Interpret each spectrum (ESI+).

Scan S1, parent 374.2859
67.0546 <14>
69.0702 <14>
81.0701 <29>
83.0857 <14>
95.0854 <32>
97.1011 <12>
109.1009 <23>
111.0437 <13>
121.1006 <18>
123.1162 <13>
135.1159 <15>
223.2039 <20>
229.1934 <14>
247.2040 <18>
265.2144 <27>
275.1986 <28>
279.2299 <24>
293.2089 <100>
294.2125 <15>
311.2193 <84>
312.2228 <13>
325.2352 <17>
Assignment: Fragments with one fitting formula: 95.0854 C7H11+, 83.0857 C6H11+, 81.0701 C6H9+, 69.0702 C5H9+, 67.0546 C5H7+. It comes off at 12.4 min.

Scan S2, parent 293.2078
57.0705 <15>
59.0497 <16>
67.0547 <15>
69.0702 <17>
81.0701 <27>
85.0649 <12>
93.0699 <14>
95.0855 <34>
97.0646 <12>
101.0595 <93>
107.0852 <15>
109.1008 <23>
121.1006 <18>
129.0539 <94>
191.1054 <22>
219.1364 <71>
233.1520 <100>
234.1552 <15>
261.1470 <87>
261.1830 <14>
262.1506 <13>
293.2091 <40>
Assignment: Mass differences fit CH4O to 261.1830. Fragments with one fitting formula: 95.0855 C7H11+, 81.0701 C6H9+, 69.0702 C5H9+, 59.0497 C3H7O+, 57.0705 C4H9+. It comes off at 12.4 min.

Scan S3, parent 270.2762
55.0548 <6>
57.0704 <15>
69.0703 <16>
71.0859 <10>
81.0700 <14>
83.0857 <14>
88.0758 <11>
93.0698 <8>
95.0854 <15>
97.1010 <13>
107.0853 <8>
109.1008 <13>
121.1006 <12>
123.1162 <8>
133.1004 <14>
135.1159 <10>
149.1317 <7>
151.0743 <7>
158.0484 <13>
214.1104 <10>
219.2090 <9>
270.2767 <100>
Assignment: Fragments with one fitting formula: 69.0703 C5H9+, 57.0704 C4H9+, 55.0548 C4H7+. It comes off at 12.4 min.

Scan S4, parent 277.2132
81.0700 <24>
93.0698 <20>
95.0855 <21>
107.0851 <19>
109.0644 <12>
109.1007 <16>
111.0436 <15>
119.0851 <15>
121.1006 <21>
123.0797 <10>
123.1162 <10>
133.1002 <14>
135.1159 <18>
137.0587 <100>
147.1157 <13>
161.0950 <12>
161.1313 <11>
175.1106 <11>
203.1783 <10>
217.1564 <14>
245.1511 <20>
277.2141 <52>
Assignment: Fragments with one fitting formula: 95.0855 C7H11+, 81.0700 C6H9+. It comes off at 12.4 min.

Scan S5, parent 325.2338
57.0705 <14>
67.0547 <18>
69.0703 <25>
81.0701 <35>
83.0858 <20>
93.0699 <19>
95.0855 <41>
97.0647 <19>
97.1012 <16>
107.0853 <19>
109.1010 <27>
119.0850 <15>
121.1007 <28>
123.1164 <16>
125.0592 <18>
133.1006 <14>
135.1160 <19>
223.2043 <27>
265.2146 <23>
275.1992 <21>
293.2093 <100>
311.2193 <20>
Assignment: Mass differences fit CH4O to 293.2093, C2H4O2 to 265.2146. Fragments with one fitting formula: 95.0855 C7H11+, 93.0699 C7H9+, 83.0858 C6H11+, 81.0701 C6H9+, 69.0703 C5H9+. It comes off at 12.5 min.

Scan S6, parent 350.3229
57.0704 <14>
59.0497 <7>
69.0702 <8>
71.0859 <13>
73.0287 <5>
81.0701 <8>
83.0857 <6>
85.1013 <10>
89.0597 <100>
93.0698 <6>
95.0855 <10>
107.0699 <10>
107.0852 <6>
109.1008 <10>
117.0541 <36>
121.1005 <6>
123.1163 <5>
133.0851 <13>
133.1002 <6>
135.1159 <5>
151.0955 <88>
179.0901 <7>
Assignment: Fragments with one fitting formula: 95.0855 C7H11+, 89.0597 C4H9O2+, 85.1013 C6H13+, 71.0859 C5H11+, 57.0704 C4H9+. Possible markers: 89.0597 (polyethylene glycol unit). It comes off at 12.5 min.

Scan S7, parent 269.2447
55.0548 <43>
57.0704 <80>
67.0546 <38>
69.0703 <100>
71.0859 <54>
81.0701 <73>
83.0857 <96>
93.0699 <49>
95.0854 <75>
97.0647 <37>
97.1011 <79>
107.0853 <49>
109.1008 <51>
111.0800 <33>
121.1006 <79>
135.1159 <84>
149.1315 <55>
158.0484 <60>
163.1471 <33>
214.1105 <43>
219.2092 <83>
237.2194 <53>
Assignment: Mass differences fit CH4O to 237.2194. Fragments with one fitting formula: 69.0703 C5H9+, 67.0546 C5H7+, 57.0704 C4H9+, 55.0548 C4H7+. It comes off at 12.5 min.

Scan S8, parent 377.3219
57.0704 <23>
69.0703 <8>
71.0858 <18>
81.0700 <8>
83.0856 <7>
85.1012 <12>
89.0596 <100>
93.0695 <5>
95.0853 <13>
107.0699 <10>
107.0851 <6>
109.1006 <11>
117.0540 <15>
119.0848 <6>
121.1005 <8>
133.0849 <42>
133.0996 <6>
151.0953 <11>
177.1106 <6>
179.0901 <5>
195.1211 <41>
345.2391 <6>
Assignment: Fragments with one fitting formula: 89.0596 C4H9O2+, 85.1012 C6H13+, 81.0700 C6H9+, 71.0858 C5H11+, 57.0704 C4H9+. Possible markers: 89.0596 (polyethylene glycol unit). It comes off at 12.5 min.

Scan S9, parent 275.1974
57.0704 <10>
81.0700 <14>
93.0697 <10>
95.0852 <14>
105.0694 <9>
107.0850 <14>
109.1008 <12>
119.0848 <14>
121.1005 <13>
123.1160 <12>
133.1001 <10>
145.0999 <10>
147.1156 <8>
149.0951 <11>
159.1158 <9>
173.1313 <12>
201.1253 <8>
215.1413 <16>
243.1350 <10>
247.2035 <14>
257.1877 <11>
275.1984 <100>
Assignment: Mass differences fit H2O to 257.1877, CO to 247.2035. Assigned ions: 257.1877 C13H25N2O3+, 247.2035 C12H27N2O3+, 215.1413 C10H19N2O3+, 81.0700 C6H9+. Ion formula probably C13H27N2O4+. It comes off at 12.5 min.

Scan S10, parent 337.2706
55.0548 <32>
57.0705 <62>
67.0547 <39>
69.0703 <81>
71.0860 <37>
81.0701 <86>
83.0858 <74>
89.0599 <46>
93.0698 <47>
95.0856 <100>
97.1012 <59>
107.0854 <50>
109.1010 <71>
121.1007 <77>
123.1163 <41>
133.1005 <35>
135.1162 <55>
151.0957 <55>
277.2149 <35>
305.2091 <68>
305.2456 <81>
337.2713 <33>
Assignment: Mass differences fit CH4O to 305.2456. Fragments with one fitting formula: 95.0856 C7H11+, 83.0858 C6H11+, 81.0701 C6H9+, 69.0703 C5H9+, 57.0705 C4H9+. Candidate ion formulas, none certain: C16H37N2O5+ (score 0.09, explains 61%). It comes off at 12.5 min.

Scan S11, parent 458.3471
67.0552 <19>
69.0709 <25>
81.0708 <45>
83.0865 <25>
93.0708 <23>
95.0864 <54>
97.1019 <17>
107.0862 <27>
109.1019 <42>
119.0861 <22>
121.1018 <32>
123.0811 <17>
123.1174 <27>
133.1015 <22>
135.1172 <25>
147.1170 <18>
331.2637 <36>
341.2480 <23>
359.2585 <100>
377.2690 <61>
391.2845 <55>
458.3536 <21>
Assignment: Ion C25H48NO6+, likely [M+NH4]+ of C25H44O6; structure open. It comes off at 12.6 min.

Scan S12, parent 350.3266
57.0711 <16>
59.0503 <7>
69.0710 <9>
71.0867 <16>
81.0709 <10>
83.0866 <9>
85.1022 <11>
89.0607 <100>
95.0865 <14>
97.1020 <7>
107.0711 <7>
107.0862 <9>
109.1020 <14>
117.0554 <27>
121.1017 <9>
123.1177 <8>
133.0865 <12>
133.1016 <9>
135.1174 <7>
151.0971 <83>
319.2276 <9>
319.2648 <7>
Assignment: Fragments with one fitting formula: 117.0554 C5H9O3+, 109.1020 C8H13+, 89.0607 C4H9O2+, 71.0867 C5H11+, 57.0711 C4H9+. Possible markers: 89.0607 (polyethylene glycol unit). It comes off at 12.7 min.

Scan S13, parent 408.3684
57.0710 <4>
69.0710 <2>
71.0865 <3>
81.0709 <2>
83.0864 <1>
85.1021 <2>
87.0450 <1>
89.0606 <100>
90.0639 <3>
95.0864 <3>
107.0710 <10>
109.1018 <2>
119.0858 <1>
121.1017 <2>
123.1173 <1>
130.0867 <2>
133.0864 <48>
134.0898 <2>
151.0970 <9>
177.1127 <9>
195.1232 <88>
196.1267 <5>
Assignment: [M+NH4]+ of C22H46O5; a weak lead is 2-[2-[2-(2-tetradecoxyethoxy)ethoxy]ethoxy]ethanol, CCCCCCCCCCCCCCOCCOCCOCCOCCO or something close to it. Likely class: Organooxygen compounds. It comes off at 12.7 min.
Candidates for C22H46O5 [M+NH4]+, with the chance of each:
2-[2-[2-(2-tetradecoxyethoxy)ethoxy]ethoxy]ethanol, CCCCCCCCCCCCCCOCCOCCOCCOCCO, p=64%
other, p=36%

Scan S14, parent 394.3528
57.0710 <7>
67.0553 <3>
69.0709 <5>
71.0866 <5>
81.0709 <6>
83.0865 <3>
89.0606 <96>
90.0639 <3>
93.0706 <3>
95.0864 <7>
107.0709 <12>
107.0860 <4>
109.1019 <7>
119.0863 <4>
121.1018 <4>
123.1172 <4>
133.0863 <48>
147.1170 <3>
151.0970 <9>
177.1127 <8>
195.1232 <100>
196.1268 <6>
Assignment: Ion C21H48NO5+, likely [M+NH4]+ of C21H44O5; structure open. Likely class: Organooxygen compounds. It comes off at 12.7 min.
Candidates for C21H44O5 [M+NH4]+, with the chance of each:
2-[2-[2-(2-tridecoxyethoxy)ethoxy]ethoxy]ethanol, CCCCCCCCCCCCCOCCOCCOCCOCCO, p=13%
2-[2-[2-(2-tridecan-7-yloxyethoxy)ethoxy]ethoxy]ethanol, CCCCCCC(CCCCCC)OCCOCCOCCOCCO, p=6%
CCCCCCCCCCCC(C)OCCOCCOCCOCCO (in silico), p=4%
other, p=77%

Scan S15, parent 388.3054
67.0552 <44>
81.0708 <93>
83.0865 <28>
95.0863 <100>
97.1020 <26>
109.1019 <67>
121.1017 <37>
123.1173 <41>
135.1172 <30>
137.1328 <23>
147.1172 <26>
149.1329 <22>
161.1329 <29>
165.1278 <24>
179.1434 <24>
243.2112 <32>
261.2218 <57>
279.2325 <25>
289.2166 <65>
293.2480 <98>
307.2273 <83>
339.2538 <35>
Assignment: Ion C21H42NO5+, likely [M+NH4]+ of C21H38O5; structure open. A better scan would help confirm this. It comes off at 12.7 min.

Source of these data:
Listed for the study as a whole: Synechococcus, environmental samples
Mass spectrometer: Q Exactive
Run details: method: Pos mode, MS2; material: marine DOM
Title: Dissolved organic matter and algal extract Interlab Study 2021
